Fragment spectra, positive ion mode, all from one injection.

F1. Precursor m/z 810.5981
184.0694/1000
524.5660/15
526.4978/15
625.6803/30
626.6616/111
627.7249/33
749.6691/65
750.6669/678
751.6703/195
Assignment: The ion is C46H85NO8P+. Observed at 56.3 min.

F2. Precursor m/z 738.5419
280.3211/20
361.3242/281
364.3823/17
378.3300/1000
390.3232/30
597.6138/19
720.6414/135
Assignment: The ion is C42H77NO7P+. A better scan would help confirm this. Observed at 56.3 min.

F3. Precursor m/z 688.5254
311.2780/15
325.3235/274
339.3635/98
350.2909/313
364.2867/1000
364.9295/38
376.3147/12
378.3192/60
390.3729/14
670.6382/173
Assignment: The ion is C38H75NO7P+. A better scan would help confirm this. Observed at 56.4 min.

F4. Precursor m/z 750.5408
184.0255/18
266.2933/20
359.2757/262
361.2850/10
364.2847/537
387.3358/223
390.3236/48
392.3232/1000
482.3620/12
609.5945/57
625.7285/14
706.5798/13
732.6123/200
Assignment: The ion is C43H77NO7P+. A better scan would help confirm this. Observed at 56.7 min.

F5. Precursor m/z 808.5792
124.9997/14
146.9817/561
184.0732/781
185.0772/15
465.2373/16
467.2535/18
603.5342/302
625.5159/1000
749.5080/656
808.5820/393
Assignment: Best ion formula, uncertain: C44H84NNaO8P+. Likely class: Glycerophospholipids. (p = 0.77). Observed at 57.0 min.
Peak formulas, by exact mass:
  m/z 146.9817 C2H5NaO4P+
  m/z 603.5342 C39H71O4+
  m/z 749.5080 C41H75NaO8P+ (loss of C3H9N)
  m/z 808.5820 C44H84NNaO8P+ precursor

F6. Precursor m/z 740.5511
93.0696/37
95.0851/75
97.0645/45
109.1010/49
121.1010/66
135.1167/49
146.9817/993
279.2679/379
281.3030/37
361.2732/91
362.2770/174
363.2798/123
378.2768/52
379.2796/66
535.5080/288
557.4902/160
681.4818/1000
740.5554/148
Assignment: C40H80NNaO7P+; most likely C40H80NO7P as [M+Na]+. No structure assigned. Likely class: Glycerophospholipids. (p = 0.87). Observed at 57.0 min.
Peak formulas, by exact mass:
  m/z 95.0851 C7H11+
  m/z 97.0645 C6H9O+
  m/z 109.1010 C8H13+
  m/z 121.1010 C9H13+
  m/z 135.1167 C10H15+
  m/z 146.9817 C2H5NaO4P+
  m/z 279.2679 C19H35O+
  m/z 361.2732 C23H37O3+
  m/z 535.5080 C35H67O3+
  m/z 681.4818 C37H71NaO7P+ (loss of C3H9N)
  m/z 740.5554 C40H80NNaO7P+ precursor

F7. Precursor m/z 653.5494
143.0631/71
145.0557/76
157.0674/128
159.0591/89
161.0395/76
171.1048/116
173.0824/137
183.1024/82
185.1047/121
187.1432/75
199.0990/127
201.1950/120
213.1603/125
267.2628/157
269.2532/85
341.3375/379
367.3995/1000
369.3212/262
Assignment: The ion is C43H73O4+. A better scan would help confirm this. Much of the strong signal is not assigned to this ion. Observed at 57.1 min.

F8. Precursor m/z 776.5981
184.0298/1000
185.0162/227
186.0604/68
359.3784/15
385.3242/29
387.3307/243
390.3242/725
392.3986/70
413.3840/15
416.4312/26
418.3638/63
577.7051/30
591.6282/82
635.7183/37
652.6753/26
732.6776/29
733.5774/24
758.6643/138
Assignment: Best ion formula, uncertain: C46H82NO8+. Observed at 57.2 min.
Peak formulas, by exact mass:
  m/z 186.0604 C4H12NO7+

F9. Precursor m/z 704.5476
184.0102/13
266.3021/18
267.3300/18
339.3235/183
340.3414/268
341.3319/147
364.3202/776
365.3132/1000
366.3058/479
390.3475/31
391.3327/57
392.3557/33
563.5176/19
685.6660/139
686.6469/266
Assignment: Best ion formula, uncertain: C39H77NO7P+. The selected precursor is its M+2 isotope peak. Observed at 57.7 min.

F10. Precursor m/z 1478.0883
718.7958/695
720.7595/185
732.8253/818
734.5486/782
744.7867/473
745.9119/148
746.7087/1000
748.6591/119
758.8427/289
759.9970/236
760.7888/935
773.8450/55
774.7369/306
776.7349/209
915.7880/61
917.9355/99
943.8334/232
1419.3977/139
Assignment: Best ion formula, uncertain: C82H156N2NaO14P2+. This ion alone may not settle the call. Much of the strong signal is not assigned to this ion. Observed at 57.7 min.

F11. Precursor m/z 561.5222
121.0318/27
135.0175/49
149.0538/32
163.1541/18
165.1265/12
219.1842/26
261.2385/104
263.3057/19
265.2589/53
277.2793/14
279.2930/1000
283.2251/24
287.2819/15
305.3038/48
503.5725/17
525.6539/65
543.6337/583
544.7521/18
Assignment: Best ion formula, uncertain: C37H69O3+. A better scan would help confirm this. Much of the strong signal is not assigned to this ion. Observed at 57.7 min.

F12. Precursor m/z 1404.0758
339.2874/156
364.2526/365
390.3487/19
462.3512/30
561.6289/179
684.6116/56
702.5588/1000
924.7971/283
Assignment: The ion is C78H153N2O14P2+. This ion alone may not settle the call. Much of the strong signal is not assigned to this ion. Observed at 57.7 min.

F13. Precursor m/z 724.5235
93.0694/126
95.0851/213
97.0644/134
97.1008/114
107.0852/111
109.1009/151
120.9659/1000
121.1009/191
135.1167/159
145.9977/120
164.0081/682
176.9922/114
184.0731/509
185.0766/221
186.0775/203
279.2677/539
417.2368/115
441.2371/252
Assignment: The ion is C39H76NNaO7P+. (p = 0.95). Observed at 57.8 min.
Peak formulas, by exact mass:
  m/z 93.0694 C7H9+
  m/z 95.0851 C7H11+
  m/z 97.0644 C6H9O+
  m/z 97.1008 C7H13+
  m/z 107.0852 C8H11+
  m/z 109.1009 C8H13+
  m/z 121.1009 C9H13+
  m/z 135.1167 C10H15+
  m/z 145.9977 C2H6NNaO3P+
  m/z 164.0081 C2H8NNaO4P+
  m/z 176.9922 C3H7NaO5P+
  m/z 279.2677 C19H35O+
  m/z 417.2368 C19H39NaO6P+
  m/z 441.2371 C21H39NaO6P+

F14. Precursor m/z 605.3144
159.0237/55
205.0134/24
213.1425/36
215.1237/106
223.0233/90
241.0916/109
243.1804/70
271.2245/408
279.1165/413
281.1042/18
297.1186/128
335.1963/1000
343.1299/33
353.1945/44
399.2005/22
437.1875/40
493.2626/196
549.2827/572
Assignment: The ion is C33H51O6P2+. A better scan would help confirm this. Observed at 57.8 min.

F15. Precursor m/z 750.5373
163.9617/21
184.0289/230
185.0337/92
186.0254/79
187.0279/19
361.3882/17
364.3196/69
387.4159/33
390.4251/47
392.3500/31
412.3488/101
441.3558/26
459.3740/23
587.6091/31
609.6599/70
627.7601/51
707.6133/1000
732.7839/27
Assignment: Best ion formula, uncertain: C41H78NNaO7P+. A better scan would help confirm this. Much of the strong signal is not assigned to this ion. Observed at 58.1 min.

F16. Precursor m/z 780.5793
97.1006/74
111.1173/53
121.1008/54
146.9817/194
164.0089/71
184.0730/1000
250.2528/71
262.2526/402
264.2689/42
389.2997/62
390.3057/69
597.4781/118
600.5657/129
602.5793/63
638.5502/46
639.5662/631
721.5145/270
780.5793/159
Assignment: Best ion formula, uncertain: C45H81NO7P+. The selected precursor is its M+2 isotope peak. (p = 0.63). Observed at 58.2 min.

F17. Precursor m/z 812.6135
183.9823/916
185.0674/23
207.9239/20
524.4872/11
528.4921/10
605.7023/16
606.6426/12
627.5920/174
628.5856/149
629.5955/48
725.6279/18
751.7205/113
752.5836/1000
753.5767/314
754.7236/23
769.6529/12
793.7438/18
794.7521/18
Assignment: The ion is C46H87NO8P+. A better scan would help confirm this. Much of the strong signal is not assigned to this ion. Observed at 58.4 min.

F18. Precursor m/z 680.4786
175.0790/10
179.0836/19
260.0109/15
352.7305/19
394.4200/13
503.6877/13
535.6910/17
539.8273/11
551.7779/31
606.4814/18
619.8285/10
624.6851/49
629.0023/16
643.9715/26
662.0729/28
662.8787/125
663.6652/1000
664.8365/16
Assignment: Best ion formula, uncertain: C42H67NO4P+. This ion alone may not settle the call. Much of the strong signal is not assigned to this ion. Observed at 58.7 min.

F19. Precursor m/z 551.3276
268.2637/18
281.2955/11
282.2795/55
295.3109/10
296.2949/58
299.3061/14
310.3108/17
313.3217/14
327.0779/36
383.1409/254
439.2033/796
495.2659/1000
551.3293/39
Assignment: Tentatively bis(2,4-ditert-butylphenyl) phenyl phosphate, CC(C)(C)c1ccc(OP(=O)(Oc2ccccc2)Oc2ccc(C(C)(C)C)cc2C(C)(C)C)c(C(C)(C)C)c1 (C34H47O4P, [M+H]+). Likely class: Organic phosphoric acids and derivatives. (p = 0.55). Observed at 58.8 min.
Structure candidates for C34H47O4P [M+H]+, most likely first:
  bis(2,4-ditert-butylphenyl) phenyl phosphate, CC(C)(C)c1ccc(OP(=O)(Oc2ccccc2)Oc2ccc(C(C)(C)C)cc2C(C)(C)C)c(C(C)(C)C)c1 (0.55)
  something else (0.45)
Peak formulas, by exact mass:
  m/z 383.1409 C22H24O4P+
  m/z 439.2033 C26H32O4P+
  m/z 495.2659 C30H40O4P+ (loss of C4H8)
  m/z 551.3293 C34H48O4P+ precursor

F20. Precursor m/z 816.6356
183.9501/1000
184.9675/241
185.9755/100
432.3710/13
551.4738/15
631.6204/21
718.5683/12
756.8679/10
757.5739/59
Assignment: Best ion formula, uncertain: C46H89NO8P+. The selected precursor is its M+2 isotope peak. Observed at 58.9 min.

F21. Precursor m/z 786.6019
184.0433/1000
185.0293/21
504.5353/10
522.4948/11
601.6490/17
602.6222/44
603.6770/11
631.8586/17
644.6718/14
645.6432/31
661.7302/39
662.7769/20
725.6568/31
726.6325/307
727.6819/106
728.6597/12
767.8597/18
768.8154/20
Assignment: Best ion formula, uncertain: C44H85NO8P+. A better scan would help confirm this. (p = 0.69). Observed at 59.0 min.
Peak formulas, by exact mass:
  m/z 602.6222 C41H80NO+

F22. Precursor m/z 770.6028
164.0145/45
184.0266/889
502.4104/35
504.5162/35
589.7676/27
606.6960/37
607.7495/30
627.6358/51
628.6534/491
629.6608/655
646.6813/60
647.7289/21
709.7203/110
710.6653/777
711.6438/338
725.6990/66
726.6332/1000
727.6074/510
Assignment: Best ion formula, uncertain: C44H85NO7P+. Much of the strong signal is not assigned to this ion. Observed at 59.1 min.

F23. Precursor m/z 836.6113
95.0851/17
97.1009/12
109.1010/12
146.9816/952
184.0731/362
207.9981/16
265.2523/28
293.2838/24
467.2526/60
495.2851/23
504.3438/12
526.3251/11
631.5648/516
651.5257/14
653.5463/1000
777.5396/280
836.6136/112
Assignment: C46H88NNaO8P+; most likely C46H88NO8P as [M+Na]+. No structure assigned. Likely class: Glycerophospholipids. A better scan would help confirm this. (p = 0.82). Observed at 59.2 min.
Peak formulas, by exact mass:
  m/z 146.9816 C2H5NaO4P+
  m/z 467.2526 C23H41NaO6P+
  m/z 777.5396 C43H79NaO8P+ (loss of C3H9N)
  m/z 836.6136 C46H88NNaO8P+ precursor

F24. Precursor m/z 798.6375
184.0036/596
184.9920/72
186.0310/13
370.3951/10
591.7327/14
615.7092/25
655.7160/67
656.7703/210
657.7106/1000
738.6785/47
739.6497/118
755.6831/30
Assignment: Best ion formula, uncertain: C46H89NO7P+. A better scan would help confirm this. Much of the strong signal is not assigned to this ion. Observed at 59.6 min.

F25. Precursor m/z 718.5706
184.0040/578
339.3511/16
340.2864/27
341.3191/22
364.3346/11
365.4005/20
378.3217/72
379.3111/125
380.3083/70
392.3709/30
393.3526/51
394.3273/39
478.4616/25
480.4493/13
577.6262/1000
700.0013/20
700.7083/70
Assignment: Best ion formula, uncertain: C40H81NO7P+. A better scan would help confirm this. Much of the strong signal is not assigned to this ion. Observed at 59.6 min.

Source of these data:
Sample origin: Homo sapiens
Instrument: LTQ Orbitrap Velos
Study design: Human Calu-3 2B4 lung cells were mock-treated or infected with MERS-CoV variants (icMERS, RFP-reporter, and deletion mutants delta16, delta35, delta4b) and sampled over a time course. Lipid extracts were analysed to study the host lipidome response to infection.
This injection: time: 7 hours; treatment: mock infection; method: lipidomics, positive mode; material: Calu-3 2B4 cells
Title: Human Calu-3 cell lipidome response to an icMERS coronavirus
